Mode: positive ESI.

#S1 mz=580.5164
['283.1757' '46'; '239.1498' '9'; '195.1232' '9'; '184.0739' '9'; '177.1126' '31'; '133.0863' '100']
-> Likely formula C32H66O7 ([M+NH4]+, ion C32H70NO7+). Class: Organooxygen compounds. Estimated probability 0.74. Retention time: 793 s.
Annotated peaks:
  195.1232 = C8H19O5+
  239.1498 = C10H23O6+
  283.1757 = C12H27O7+
Possible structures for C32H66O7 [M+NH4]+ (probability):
  CCCCCCCCCCOCCOCCOCCOCCOCCOCCOCCCCCCCCCC 0.28
  CCCCCCCCCCCCCCCCCCCCOCCOCCOCCOCCOCCOCCO (in silico) 0.06
  none of these 0.66

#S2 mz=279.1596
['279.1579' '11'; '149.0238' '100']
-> Likely formula C16H22O4 ([M+H]+, ion C16H23O4+). Class: Benzene and substituted derivatives. Estimated probability 0.88. Retention time: 796 s.
Annotated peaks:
  149.0238 = C8H5O3+ loss of C8H18O
  279.1579 = C16H23O4+ (precursor)
Possible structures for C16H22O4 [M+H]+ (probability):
  Dibutyl phthalate, CCCCOC(=O)c1ccccc1C(=O)OCCCC 0.35
  Octyl hydrogen phthalate, CCCCCCCCOC(=O)c1ccccc1C(=O)O 0.07
  Diisobutyl phthalate, CC(C)COC(=O)c1ccccc1C(=O)OCC(C)C 0.06
  none of these 0.52

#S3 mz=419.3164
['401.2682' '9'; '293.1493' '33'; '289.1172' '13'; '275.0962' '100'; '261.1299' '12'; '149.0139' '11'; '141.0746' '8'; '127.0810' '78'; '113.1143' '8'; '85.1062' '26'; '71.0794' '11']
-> The ion is C26H43O4+. This scan alone may not settle the call. Much of the strong signal is not assigned to this ion. Retention time: 799 s.

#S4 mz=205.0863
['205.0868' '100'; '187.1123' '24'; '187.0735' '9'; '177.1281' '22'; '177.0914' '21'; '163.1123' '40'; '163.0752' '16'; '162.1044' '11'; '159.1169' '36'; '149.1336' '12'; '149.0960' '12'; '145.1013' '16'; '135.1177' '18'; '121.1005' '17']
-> Tentative composition C12H13O3+. This scan alone may not settle the call. Retention time: 801 s.

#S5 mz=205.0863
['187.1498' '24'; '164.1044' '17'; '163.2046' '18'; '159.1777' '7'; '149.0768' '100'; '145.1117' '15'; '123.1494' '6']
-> Tentative composition C12H13O3+. This scan alone may not settle the call. Much of the strong signal is not assigned to this ion. Retention time: 802 s.

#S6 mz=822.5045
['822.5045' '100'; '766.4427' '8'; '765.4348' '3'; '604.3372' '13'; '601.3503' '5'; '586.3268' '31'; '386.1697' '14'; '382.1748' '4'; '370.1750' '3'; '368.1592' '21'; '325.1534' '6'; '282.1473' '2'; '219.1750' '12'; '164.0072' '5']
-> Likely formula C48H69N3O7 ([M+Na]+, ion C48H69N3NaO7+). Estimated probability 0.89. Retention time: 810 s.
Annotated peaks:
  164.0072 = C4H3N3NaO3+
  219.1750 = C15H23O+
  282.1473 = C16H21NNaO2+
  325.1534 = C17H22N2NaO3+
  368.1592 = C18H23N3NaO4+
  370.1750 = C18H25N3NaO4+
  382.1748 = C19H25N3NaO4+
  386.1697 = C18H25N3NaO5+
  601.3503 = C36H50NaO6+
  766.4427 = C44H61N3NaO7+ loss of C4H8
  822.5045 = C48H69N3NaO7+ (precursor)
Possible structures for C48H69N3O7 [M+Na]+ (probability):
  CC(C)(C)c1cc(Cn2c(=O)n(Cc3cc(C(C)(C)C)c(O)c(C(C)(C)C)c3)c(=O)n(Cc3cc(C(C)(C)C)c(O)c(C(C)(C)CO)c3)c2=O)cc(C(C)(C)C)c1O (in silico) 0.07
  CC(C)(C)c1cc(Cn2c(=O)n(Cc3cc(C(C)(C)C)c(O)c(C(C)(C)C)c3)c(=O)n(C(O)c3cc(C(C)(C)C)c(O)c(C(C)(C)C)c3)c2=O)cc(C(C)(C)C)c1O (in silico) 0.04
  CC(C)(C)c1cc(Cn2c(=O)n(Cc3cc(C(C)(C)C)c(O)c(C(C)(C)C)c3)c(=O)n(Cc3cc(C(C)(C)C)c(O)c(C(C)(C)C)c3O)c2=O)cc(C(C)(C)C)c1O (in silico) 0.04
  none of these 0.85

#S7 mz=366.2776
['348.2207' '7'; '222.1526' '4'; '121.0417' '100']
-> Tentative composition C18H41NO4P+. Estimated probability 0.62. Retention time: 812 s.

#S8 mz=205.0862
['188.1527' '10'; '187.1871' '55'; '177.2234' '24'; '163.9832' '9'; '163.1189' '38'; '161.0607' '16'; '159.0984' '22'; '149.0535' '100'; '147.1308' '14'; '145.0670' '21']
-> Tentative composition C12H13O3+. This scan alone may not settle the call. Much of the strong signal is not assigned to this ion. Retention time: 818 s.

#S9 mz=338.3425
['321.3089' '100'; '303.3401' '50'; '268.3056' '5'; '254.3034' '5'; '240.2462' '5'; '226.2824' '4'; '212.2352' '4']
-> The ion is C22H44NO+. This scan alone may not settle the call. Much of the strong signal is not assigned to this ion. Retention time: 819 s.

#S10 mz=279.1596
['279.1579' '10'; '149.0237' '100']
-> Likely formula C16H22O4 ([M+H]+, ion C16H23O4+). Class: Benzene and substituted derivatives. Estimated probability 0.84. Retention time: 819 s.
Annotated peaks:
  149.0237 = C8H5O3+ loss of C8H18O
  279.1579 = C16H23O4+ (precursor)
Possible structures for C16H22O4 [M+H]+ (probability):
  Dibutyl phthalate, CCCCOC(=O)c1ccccc1C(=O)OCCCC 0.35
  Diisobutyl phthalate, CC(C)COC(=O)c1ccccc1C(=O)OCC(C)C 0.07
  Octyl hydrogen phthalate, CCCCCCCCOC(=O)c1ccccc1C(=O)O 0.06
  none of these 0.52

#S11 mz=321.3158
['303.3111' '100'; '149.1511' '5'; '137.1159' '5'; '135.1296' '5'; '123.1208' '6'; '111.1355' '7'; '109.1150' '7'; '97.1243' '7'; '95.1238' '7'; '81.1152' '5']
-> The ion is C22H41O+. This scan alone may not settle the call. Much of the strong signal is not assigned to this ion. Retention time: 824 s.

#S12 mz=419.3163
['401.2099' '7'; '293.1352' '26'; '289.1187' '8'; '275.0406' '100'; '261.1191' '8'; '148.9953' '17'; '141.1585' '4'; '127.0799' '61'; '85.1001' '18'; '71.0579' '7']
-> The ion is C26H43O4+. This scan alone may not settle the call. Much of the strong signal is not assigned to this ion. Retention time: 824 s.

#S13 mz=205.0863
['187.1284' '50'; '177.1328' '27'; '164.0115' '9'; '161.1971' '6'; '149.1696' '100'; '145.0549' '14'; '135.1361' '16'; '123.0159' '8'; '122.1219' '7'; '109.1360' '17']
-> Tentative composition C12H13O3+. This scan alone may not settle the call. Much of the strong signal is not assigned to this ion. Retention time: 830 s.

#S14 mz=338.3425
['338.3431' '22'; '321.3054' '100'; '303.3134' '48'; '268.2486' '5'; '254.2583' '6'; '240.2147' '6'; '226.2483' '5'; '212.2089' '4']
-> Tentative composition C22H44NO+. This scan alone may not settle the call. Retention time: 832 s.

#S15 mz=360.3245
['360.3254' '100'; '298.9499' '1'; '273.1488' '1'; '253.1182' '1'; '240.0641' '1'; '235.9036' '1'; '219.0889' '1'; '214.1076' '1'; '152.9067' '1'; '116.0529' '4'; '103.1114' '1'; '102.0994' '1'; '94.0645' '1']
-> The ion is C22H43NNaO+. Another ion of the same compound would help confirm this. Retention time: 833 s.

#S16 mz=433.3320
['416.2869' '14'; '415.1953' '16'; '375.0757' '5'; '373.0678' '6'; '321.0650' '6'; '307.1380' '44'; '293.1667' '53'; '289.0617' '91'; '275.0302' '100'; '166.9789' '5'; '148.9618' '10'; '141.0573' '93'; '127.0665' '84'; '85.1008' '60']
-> Tentative composition C27H45O4+. This scan alone may not settle the call. Much of the strong signal is not assigned to this ion. Retention time: 836 s.

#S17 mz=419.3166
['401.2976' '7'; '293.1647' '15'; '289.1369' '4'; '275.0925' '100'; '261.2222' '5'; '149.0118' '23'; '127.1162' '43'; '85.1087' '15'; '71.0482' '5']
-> Tentative composition C26H43O4+. This scan alone may not settle the call. Much of the strong signal is not assigned to this ion. Retention time: 838 s.

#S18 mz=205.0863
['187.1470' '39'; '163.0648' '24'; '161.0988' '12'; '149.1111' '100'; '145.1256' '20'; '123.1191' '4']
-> The ion is C12H13O3+. This scan alone may not settle the call. Much of the strong signal is not assigned to this ion. Retention time: 839 s.

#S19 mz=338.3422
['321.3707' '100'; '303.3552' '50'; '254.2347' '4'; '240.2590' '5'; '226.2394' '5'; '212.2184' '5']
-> The ion is C22H44NO+. This scan alone may not settle the call. Much of the strong signal is not assigned to this ion. Retention time: 842 s.

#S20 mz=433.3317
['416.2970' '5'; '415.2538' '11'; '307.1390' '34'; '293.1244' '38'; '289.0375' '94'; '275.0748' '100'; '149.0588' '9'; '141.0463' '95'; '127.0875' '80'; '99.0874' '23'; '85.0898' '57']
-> The ion is C27H45O4+. This scan alone may not settle the call. Much of the strong signal is not assigned to this ion. Retention time: 847 s.

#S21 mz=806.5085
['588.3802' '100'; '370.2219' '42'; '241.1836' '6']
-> Likely formula C48H69N3O6 ([M+Na]+, ion C48H69N3NaO6+). Class: Benzene and substituted derivatives. This scan alone may not settle the call. Estimated probability 0.75. Retention time: 849 s.
Possible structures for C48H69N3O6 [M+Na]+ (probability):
  Irganox 3114, CC(C)(C)c1cc(Cn2c(=O)n(Cc3cc(C(C)(C)C)c(O)c(C(C)(C)C)c3)c(=O)n(Cc3cc(C(C)(C)C)c(O)c(C(C)(C)C)c3)c2=O)cc(C(C)(C)C)c1O 0.30
  none of these 0.70

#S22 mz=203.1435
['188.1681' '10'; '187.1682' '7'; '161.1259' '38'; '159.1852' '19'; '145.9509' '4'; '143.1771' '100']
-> Tentative composition C14H19O+. This scan alone may not settle the call. Retention time: 851 s.

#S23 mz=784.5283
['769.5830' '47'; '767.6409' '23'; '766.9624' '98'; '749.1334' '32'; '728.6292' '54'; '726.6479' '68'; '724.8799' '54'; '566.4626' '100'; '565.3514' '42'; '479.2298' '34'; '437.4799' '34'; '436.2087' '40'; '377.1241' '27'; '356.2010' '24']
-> Tentative composition C48H70N3O6+. Another ion of the same compound would help confirm this. Retention time: 851 s.

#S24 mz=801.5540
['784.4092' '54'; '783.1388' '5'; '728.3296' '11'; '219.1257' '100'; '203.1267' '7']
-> [M+NH4]+ of C48H69N3O6; best candidate, uncertain: Irganox 3114, CC(C)(C)c1cc(Cn2c(=O)n(Cc3cc(C(C)(C)C)c(O)c(C(C)(C)C)c3)c(=O)n(Cc3cc(C(C)(C)C)c(O)c(C(C)(C)C)c3)c2=O)cc(C(C)(C)C)c1O. Class: Benzene and substituted derivatives. This scan alone may not settle the call. Estimated probability 0.59. Retention time: 853 s.
Annotated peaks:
  219.1257 = C13H17NO2+•
Possible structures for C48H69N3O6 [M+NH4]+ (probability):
  Irganox 3114, CC(C)(C)c1cc(Cn2c(=O)n(Cc3cc(C(C)(C)C)c(O)c(C(C)(C)C)c3)c(=O)n(Cc3cc(C(C)(C)C)c(O)c(C(C)(C)C)c3)c2=O)cc(C(C)(C)C)c1O 0.59
  none of these 0.41

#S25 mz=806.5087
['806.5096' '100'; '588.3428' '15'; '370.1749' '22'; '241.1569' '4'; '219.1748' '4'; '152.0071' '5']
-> [M+Na]+ of C48H69N3O6; a weak lead is CC(C)Cc1cc(Cn2c(=O)n(Cc3cc(CC(C)C)c(O)c(C(C)(C)C)c3)c(=O)n(Cc3cc(CC(C)C)c(O)c(C(C)(C)C)c3)c2=O)cc(C(C)(C)C)c1O or something close to it. Class: Benzene and substituted derivatives. Estimated probability 0.51. Retention time: 859 s.
Annotated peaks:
  152.0071 = C3H3N3NaO3+
  219.1748 = C15H23O+
  241.1569 = C15H22NaO+
  370.1749 = C18H25N3NaO4+
  806.5096 = C48H69N3NaO6+ (precursor)
Possible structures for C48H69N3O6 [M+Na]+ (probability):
  Irganox 3114, CC(C)(C)c1cc(Cn2c(=O)n(Cc3cc(C(C)(C)C)c(O)c(C(C)(C)C)c3)c(=O)n(Cc3cc(C(C)(C)C)c(O)c(C(C)(C)C)c3)c2=O)cc(C(C)(C)C)c1O 0.30
  CC(C)Cc1cc(Cn2c(=O)n(Cc3cc(CC(C)C)c(O)c(C(C)(C)C)c3)c(=O)n(Cc3cc(CC(C)C)c(O)c(C(C)(C)C)c3)c2=O)cc(C(C)(C)C)c1O 0.03
  none of these 0.67

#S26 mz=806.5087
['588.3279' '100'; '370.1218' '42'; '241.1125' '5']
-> Tentative composition C48H69N3NaO6+. This scan alone may not settle the call. Retention time: 859 s.

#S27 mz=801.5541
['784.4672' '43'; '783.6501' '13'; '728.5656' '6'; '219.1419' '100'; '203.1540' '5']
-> Tentative composition C48H73N4O6+. This scan alone may not settle the call. Much of the strong signal is not assigned to this ion. Retention time: 864 s.

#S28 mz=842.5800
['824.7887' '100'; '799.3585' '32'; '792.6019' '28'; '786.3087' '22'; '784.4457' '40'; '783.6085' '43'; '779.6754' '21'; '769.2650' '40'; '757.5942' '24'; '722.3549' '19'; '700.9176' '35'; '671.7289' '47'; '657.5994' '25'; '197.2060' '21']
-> Tentative composition C50H76N5O6+. Another ion of the same compound would help confirm this. Much of the strong signal is not assigned to this ion. Retention time: 864 s.

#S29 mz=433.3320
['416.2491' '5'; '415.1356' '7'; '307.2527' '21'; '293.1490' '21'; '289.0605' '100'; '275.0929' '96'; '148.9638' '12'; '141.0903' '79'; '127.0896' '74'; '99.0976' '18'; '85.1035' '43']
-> Tentative composition C27H45O4+. This scan alone may not settle the call. Much of the strong signal is not assigned to this ion. Retention time: 866 s.

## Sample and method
Organism: Homo sapiens
Acquired on: LTQ Velos ETD
Clinical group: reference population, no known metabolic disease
Method: LC-MS/MS lipidomics, positive mode
Material: cerebrospinal fluid
Project: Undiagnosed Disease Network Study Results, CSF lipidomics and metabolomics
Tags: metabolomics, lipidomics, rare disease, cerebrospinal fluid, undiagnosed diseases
